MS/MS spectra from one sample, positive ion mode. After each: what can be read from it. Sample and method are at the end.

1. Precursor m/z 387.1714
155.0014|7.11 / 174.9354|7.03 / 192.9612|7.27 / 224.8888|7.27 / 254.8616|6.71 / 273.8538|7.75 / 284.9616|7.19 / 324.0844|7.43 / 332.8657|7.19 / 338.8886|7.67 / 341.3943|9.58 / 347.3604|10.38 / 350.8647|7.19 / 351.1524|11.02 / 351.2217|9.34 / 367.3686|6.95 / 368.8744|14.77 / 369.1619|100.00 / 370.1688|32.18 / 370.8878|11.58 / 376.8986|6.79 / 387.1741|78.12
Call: Mass differences fit H2O to 369.1619, 2 H2O to 351.1524. Tentative formulas, best first: C15H33O7P2+, score 0.11. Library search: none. Eluted at 6.2 min.

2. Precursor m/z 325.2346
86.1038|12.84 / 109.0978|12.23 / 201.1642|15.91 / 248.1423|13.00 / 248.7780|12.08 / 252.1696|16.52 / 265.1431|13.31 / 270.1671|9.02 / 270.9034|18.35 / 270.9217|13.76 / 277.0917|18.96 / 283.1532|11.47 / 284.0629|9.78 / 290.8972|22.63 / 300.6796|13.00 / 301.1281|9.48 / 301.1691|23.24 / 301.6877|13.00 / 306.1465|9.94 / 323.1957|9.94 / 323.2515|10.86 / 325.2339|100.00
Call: The ion is C17H34NaO4+. Another ion of the same compound would help confirm this. Some main peaks are unassigned, so the spectrum may be mixed. Eluted at 6.5 min.

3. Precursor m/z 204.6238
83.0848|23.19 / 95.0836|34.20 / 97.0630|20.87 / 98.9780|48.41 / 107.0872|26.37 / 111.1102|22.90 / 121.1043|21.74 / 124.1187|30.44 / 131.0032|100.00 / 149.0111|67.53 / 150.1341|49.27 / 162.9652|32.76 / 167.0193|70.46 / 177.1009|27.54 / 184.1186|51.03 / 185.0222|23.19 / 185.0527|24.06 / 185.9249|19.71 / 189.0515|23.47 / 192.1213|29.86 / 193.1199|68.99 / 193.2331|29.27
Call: Formula: undetermined. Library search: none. Eluted at 6.7 min.

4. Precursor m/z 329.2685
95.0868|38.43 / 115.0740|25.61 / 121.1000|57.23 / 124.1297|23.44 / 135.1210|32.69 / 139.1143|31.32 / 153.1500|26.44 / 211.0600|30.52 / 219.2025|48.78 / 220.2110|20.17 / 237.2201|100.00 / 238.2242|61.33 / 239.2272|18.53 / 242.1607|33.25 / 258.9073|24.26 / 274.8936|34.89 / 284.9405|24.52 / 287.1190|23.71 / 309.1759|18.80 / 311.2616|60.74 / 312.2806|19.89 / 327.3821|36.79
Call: C19H37O4+; most likely C19H36O4 as [M+H]+. No structure assigned. Some main peaks are unassigned, so the spectrum may be mixed. Eluted at 6.7 min.

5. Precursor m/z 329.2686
83.0877|13.37 / 97.0647|10.51 = C6H9O+ / 99.0780|6.65 / 107.0878|7.72 / 113.0901|7.24 / 121.1014|13.66 = C9H13+ / 123.1160|6.83 = C9H15+ / 135.1226|11.05 / 139.1120|13.95 = C9H15O+ / 149.1335|10.57 = C11H17+ / 153.1359|6.77 / 181.1561|9.14 / 182.1806|5.82 / 219.2116|67.87 = C16H27+ / 220.2134|20.61 / 237.2218|100.00 = C16H29O+ / 238.2251|17.70 / 255.2321|21.02 = C16H31O2+ / 271.1232|5.88 / 311.2574|40.97 = C19H35O3+ / 312.2578|11.29 / 329.2683|27.15 = C19H37O4+ (precursor)
Call: C19H37O4+; most likely C19H36O4 as [M+H]+. No structure assigned. Confidence 0.90. Eluted at 6.7 min.

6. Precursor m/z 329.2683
81.0730|6.15 / 93.0701|7.53 = C7H9+ / 95.0860|6.92 = C7H11+ / 103.0365|13.16 / 107.0872|5.20 = C8H11+ / 109.1017|10.73 = C8H13+ / 121.1020|25.07 = C9H13+ / 129.1348|6.06 / 135.1163|19.98 = C10H15+ / 137.1317|9.92 = C10H17+ / 149.1353|7.29 / 177.1673|5.68 / 202.8674|4.91 / 219.2126|65.72 = C16H27+ / 220.2172|21.03 / 237.2211|100.00 = C16H29O+ / 255.2329|29.71 = C16H31O2+ / 256.2324|13.01 / 257.2400|7.10 / 311.2575|56.69 = C19H35O3+ / 312.2649|8.82 / 329.2713|51.90 = C19H37O4+ (precursor)
Call: Probably MG 16:1, C19H36O4, as [M+H]+. Confidence 0.76. Eluted at 6.8 min.

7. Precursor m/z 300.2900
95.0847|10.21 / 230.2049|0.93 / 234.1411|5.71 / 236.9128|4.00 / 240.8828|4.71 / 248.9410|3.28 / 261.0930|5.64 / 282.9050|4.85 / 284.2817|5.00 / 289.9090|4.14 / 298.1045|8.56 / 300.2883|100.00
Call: Best ion formula, uncertain: C18H38NO2+. Eluted at 6.8 min.

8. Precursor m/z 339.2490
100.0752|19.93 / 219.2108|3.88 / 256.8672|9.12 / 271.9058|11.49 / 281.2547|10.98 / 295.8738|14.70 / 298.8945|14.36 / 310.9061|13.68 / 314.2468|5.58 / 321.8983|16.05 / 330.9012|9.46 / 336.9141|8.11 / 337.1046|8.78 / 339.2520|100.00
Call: Best ion formula, uncertain: C18H36NaO4+. Another ion of the same compound would help confirm this. Eluted at 6.8 min.

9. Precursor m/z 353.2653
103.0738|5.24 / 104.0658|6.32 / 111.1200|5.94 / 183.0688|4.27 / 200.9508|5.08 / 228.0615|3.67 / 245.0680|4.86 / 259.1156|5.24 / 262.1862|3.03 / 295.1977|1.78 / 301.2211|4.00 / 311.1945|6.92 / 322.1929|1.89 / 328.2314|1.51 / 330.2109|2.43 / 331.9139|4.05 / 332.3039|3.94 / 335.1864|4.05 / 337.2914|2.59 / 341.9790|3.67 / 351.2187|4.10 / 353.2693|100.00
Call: The ion is C19H38NaO4+. Another ion of the same compound would help confirm this. Eluted at 7.1 min.

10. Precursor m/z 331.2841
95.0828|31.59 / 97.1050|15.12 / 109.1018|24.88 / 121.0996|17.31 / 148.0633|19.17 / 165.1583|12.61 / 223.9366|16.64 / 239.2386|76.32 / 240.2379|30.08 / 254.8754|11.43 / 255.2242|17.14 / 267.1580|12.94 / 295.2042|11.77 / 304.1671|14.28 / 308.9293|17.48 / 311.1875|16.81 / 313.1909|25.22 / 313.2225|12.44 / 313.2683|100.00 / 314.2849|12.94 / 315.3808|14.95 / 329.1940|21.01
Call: C19H39O4+; most likely C19H38O4 as [M+H]+. No structure assigned. Some main peaks are unassigned, so the spectrum may be mixed. Eluted at 7.1 min.

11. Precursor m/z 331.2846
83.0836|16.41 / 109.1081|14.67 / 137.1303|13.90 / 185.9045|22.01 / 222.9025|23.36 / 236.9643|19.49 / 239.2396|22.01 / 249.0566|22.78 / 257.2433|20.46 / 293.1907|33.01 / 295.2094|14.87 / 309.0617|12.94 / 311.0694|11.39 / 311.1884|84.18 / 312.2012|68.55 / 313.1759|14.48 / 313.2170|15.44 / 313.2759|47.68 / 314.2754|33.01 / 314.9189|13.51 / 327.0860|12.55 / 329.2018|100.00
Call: Best ion formula, uncertain: C19H39O4+. Some main peaks are unassigned, so the spectrum may be mixed. Eluted at 7.1 min.

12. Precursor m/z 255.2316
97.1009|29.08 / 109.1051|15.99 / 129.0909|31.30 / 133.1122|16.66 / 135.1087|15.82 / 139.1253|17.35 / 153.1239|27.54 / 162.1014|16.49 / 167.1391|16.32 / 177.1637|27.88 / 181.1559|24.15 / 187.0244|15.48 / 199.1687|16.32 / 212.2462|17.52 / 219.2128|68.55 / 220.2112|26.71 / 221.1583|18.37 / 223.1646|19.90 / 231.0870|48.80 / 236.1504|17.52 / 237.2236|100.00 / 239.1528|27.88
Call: The ion is C16H31O2+. Some main peaks are unassigned, so the spectrum may be mixed. Eluted at 7.1 min.

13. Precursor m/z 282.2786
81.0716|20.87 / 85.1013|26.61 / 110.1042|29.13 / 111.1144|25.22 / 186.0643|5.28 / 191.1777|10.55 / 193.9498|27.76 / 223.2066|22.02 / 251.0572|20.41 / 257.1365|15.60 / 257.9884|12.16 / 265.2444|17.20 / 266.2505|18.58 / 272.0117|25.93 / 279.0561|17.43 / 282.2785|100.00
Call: The ion is C18H36NO+. A better scan would help confirm this. Eluted at 7.3 min.

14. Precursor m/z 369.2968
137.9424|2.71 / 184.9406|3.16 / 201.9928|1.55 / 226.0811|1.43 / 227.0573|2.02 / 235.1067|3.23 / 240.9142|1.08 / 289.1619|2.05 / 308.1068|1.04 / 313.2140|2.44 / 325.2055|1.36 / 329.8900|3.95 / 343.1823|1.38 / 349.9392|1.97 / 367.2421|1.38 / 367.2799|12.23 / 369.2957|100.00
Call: Best ion formula, uncertain: C22H41O4+. A better scan would help confirm this. Eluted at 7.4 min.

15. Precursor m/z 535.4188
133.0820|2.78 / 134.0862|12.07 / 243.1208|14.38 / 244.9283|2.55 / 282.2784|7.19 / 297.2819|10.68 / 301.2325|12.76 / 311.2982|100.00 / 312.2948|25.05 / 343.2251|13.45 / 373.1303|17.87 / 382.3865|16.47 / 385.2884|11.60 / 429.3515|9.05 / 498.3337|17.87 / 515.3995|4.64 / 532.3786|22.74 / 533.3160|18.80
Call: The ion is C29H59O8+. A better scan would help confirm this. Eluted at 7.9 min.

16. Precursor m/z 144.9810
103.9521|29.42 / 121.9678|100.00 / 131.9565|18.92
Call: Probably not a sample metabolite as such: iron adduct ion, FeC3H7NO2+. A better scan would help confirm this. Confidence 0.92. Eluted at 8.6 min.

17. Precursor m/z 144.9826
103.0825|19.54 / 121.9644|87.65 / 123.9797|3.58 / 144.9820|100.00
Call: The ion is C5H2N2NaS+. A better scan would help confirm this. Some main peaks are unassigned, so the spectrum may be mixed. Eluted at 8.6 min.

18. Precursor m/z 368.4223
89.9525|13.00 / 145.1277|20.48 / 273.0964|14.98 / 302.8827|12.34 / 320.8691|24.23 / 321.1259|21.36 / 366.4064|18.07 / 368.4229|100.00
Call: Best ion formula, uncertain: C25H54N+. A better scan would help confirm this. Eluted at 8.7 min.

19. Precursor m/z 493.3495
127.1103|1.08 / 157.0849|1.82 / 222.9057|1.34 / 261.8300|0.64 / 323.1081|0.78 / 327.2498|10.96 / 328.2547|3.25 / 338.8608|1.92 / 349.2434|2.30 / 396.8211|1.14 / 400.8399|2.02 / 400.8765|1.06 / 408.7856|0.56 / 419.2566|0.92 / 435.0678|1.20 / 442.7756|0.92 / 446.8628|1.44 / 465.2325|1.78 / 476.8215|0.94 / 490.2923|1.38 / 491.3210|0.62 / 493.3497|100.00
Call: Best ion formula, uncertain: C27H50NaO6+. Eluted at 8.8 min.

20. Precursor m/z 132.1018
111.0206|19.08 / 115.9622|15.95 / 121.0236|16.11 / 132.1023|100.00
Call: The ion is C6H14NO2+. Eluted at 8.8 min.

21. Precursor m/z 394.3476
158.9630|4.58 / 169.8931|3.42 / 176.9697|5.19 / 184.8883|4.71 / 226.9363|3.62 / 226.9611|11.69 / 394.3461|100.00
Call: Best ion formula, uncertain: C28H44N+. A better scan would help confirm this. Eluted at 9.0 min.

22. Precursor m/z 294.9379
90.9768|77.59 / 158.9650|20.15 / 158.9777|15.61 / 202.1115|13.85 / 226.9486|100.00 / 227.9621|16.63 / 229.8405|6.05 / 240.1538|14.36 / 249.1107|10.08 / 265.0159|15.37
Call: Likely inorganic or metal-containing ion. Confidence 0.80. Eluted at 9.1 min.

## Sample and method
Sample origin: Homo sapiens
Mass spectrometer: maXis
Clinical group: healthy
Extract: ethanol-water 1:1
Method: C18 reverse phase, ESI positive, maXis
Material: facial skin swab
Title: Shiseido skin samples
